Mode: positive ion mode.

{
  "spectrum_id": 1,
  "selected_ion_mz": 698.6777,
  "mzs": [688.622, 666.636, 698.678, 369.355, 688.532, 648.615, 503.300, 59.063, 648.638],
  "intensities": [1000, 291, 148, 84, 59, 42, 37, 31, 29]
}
Likely inorganic or metal-containing ion. It comes off at 498 s.

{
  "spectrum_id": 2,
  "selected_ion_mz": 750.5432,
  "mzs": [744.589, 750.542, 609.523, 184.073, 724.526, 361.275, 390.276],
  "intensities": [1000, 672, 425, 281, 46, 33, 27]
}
Composition C43H77NO7P+; not identified further. It comes off at 405 s.

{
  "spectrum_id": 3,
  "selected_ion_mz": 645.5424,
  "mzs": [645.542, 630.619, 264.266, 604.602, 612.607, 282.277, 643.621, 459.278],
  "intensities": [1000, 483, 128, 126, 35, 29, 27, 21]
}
Composition C39H74NaO5+; not identified further. Another ion of the same compound would help confirm this. It comes off at 512 s.

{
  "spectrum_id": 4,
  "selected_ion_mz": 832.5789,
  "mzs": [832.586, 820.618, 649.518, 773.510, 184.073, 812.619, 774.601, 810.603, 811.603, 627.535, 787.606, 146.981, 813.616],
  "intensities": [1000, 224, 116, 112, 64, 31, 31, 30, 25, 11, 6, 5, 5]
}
Tentative composition C46H84NNaO8P+. Another ion of the same compound would help confirm this. It comes off at 427 s.

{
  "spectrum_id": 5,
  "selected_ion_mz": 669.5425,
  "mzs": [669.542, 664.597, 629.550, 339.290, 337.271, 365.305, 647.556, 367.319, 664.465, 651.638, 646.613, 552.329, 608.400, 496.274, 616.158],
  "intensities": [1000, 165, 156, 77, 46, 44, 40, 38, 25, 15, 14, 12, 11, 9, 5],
  "assignment": ["C41H74NaO5+ precursor", "", "", "C21H39O3+", "C19H38NaO3+", "C23H41O3+", "", "", "", "", "", "", "", "", ""]
}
Composition C41H74NaO5+; not identified further. Class: Glycerolipids. It comes off at 495 s.

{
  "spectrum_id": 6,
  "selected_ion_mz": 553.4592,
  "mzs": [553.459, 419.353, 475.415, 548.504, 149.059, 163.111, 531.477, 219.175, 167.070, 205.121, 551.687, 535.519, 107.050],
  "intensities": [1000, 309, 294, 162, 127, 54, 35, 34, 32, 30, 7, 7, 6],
  "assignment": ["C35H62NaO3+ precursor", "C27H47O3+ loss of C8H15Na", "", "", "C9H9O2+", "C11H15O+", "", "C15H23O+", "C9H11O3+", "C13H17O2+", "", "", ""]
}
Likely Irganox 1076, CCCCCCCCCCCCCCCCCCOC(=O)CCc1cc(C(C)(C)C)c(O)c(C(C)(C)C)c1 or a close isomer (C35H62O3, [M+Na]+). Class: Fatty Acyls. Another ion of the same compound would help confirm this. It comes off at 491 s.

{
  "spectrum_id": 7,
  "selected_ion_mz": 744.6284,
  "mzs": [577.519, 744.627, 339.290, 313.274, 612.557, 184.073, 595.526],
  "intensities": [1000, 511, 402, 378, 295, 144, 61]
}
Ranked ion formulas (unconfirmed): C43H87NO6P+ (score 0.63, explains 100%). Assuming C43H87NO6P+: peaks explained: 339.290 C21H39O3+, 313.274 C19H37O3+, 184.073 C5H15NO4P+. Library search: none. It comes off at 482 s.

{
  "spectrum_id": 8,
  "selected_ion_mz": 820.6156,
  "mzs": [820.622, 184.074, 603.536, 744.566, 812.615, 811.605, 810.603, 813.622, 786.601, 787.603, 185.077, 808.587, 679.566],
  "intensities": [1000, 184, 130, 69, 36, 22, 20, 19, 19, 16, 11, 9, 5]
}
A weak lead: PC O-40:7, C48H84NO7P, [M+H]+. What was isolated is the M+2 isotope of that ion. It comes off at 426 s.

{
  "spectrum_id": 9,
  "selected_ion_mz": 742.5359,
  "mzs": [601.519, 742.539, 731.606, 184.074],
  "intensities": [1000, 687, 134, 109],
  "assignment": ["C39H69O4+ loss of C2H8NO4P", "C41H77NO8P+ precursor", "", "C5H15NO4P+"]
}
Tentative composition C41H77NO8P+. It comes off at 393 s.

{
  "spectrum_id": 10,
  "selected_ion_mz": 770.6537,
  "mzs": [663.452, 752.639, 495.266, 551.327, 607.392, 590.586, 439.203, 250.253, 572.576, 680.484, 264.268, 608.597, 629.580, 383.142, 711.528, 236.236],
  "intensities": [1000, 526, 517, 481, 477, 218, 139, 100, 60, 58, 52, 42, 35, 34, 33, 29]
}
Composition C45H88NO8+; not identified further. Some main peaks are unassigned, so the spectrum may be mixed. It comes off at 462 s.

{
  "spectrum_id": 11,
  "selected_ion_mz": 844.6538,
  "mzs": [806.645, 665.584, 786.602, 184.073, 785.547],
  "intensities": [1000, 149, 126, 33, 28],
  "assignment": ["C48H89NO6P+ loss of CH3Na", "", "", "", ""]
}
Tentative composition C49H92NNaO6P+. Another ion of the same compound would help confirm this. It comes off at 475 s.

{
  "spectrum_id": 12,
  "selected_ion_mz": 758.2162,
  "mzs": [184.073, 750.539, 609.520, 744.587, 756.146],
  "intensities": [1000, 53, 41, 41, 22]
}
Ranked ion formulas (unconfirmed): C32H40NO20+ (score 0.29, explains 56%). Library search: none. It comes off at 405 s.

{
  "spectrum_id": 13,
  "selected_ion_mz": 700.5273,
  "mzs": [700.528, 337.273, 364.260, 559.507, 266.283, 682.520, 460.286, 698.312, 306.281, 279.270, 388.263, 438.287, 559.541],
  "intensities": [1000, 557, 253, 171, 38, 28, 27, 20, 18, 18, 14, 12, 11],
  "assignment": ["C39H75NO7P+ precursor", "C21H37O3+", "C18H39NO4P+", "C37H67O3+ loss of C2H8NO4P", "", "C39H73NO6P+ loss of H2O", "", "", "", "", "", "", ""]
}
A weak lead: PE O-34:3, C39H74NO7P, [M+H]+. It comes off at 407 s.

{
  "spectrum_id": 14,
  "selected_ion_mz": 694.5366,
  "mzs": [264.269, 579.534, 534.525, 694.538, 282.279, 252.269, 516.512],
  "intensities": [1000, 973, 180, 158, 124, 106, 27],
  "assignment": ["C18H34N+", "", "C35H68NO2+ loss of C2H9O6P", "C37H77NO8P+ precursor", "C18H36NO+", "C17H34N+", ""]
}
Tentative composition C37H77NO8P+. Class: Glycerophospholipids. A better scan would help confirm this. It comes off at 428 s.

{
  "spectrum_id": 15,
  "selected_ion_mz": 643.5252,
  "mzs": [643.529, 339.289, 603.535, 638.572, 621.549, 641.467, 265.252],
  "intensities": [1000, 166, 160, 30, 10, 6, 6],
  "assignment": ["C39H72NaO5+ precursor", "C21H39O3+", "", "", "", "", ""]
}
Tentative composition C39H72NaO5+. It comes off at 484 s.

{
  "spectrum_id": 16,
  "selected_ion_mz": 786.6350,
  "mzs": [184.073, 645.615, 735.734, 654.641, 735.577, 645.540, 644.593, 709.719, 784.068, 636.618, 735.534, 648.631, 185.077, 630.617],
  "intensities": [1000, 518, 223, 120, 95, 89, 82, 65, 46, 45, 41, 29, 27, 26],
  "assignment": ["C5H15NO4P+", "C43H81O3+ loss of C2H8NO4P", "", "C41H84NO4+ loss of C4H5O3P", "", "", "", "", "", "", "", "", "", ""]
}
Tentative composition C45H89NO7P+. A better scan would help confirm this. It comes off at 513 s.

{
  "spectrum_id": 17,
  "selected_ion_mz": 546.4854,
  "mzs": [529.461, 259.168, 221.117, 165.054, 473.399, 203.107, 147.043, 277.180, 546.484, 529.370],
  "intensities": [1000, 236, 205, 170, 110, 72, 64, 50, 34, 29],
  "assignment": ["C35H61O3+ loss of NH3", "C17H23O2+", "C13H17O3+", "C9H9O3+", "C31H53O3+ loss of C4H11N", "C13H15O2+", "", "C17H25O3+", "C35H64NO3+ precursor", ""]
}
[M+NH4]+ of C35H60O3; a weak lead is CCCCCCCCCCCCCCCCCCOC(=O)C=Cc1cc(C(C)(C)C)c(O)c(C(C)(C)C)c1 or something close to it. It comes off at 507 s.
Possible structures for C35H60O3 [M+NH4]+ (probability): CCCCCCCCCCCCCCCCCCOC(=O)C=Cc1cc(C(C)(C)C)c(O)c(C(C)(C)C)c1 0.67 | something else 0.33

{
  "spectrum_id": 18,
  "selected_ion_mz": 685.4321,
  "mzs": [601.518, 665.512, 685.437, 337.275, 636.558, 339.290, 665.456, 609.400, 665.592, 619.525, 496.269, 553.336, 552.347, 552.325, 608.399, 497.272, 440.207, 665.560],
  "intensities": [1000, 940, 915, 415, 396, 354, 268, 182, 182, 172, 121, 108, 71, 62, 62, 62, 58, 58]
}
Tentative composition C42H63NaO4P+. A better scan would help confirm this. Some main peaks are unassigned, so the spectrum may be mixed. It comes off at 463 s.

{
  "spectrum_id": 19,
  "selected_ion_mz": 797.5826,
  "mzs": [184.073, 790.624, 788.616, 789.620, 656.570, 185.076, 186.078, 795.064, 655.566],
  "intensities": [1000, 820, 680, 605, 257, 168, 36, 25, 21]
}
Composition C44H82N2O8P+; not identified further. It comes off at 447 s.

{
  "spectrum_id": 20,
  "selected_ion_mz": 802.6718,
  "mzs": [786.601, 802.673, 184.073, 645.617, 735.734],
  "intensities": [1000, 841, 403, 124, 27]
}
Tentative composition C46H93NO7P+. A better scan would help confirm this. It comes off at 513 s.

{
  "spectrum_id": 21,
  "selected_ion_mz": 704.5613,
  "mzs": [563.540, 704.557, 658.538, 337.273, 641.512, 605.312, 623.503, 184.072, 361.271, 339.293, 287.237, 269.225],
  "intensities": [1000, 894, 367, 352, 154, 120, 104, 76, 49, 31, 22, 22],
  "assignment": ["C37H71O3+ loss of C2H8NO4P", "C39H79NO7P+ precursor", "", "C21H37O3+", "", "", "C34H72O7P+ loss of C5H7N", "", "", "", "", ""]
}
Tentative composition C39H79NO7P+. A better scan would help confirm this. It comes off at 438 s.

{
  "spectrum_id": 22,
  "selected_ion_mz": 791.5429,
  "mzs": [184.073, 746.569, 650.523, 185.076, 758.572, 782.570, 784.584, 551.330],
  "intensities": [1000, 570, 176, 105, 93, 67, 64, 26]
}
Tentative composition C45H77NO8P+. What was isolated is the M+1 isotope of that ion. It comes off at 391 s.

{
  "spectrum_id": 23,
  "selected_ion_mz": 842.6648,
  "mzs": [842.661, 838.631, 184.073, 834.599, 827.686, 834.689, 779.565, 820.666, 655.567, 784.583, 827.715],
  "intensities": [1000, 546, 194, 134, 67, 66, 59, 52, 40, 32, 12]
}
Tentative composition C48H93NO8P+. It comes off at 488 s.

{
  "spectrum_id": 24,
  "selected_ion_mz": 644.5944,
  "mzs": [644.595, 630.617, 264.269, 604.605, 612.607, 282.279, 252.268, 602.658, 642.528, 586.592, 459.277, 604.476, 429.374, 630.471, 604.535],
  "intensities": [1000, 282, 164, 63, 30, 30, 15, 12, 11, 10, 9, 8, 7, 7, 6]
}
Tentative composition C40H79NNaO3+. A better scan would help confirm this. It comes off at 512 s.

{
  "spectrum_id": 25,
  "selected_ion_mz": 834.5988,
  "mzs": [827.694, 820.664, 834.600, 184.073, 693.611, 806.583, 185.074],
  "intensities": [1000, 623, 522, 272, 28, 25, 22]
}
Tentative composition C48H85NO8P+. A better scan would help confirm this. Some main peaks are unassigned, so the spectrum may be mixed. It comes off at 487 s.

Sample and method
Sample origin: Mus musculus
Material: plasma
Time: 10 months
Treatment: maternal Western high-fat diet, no BPA
Study: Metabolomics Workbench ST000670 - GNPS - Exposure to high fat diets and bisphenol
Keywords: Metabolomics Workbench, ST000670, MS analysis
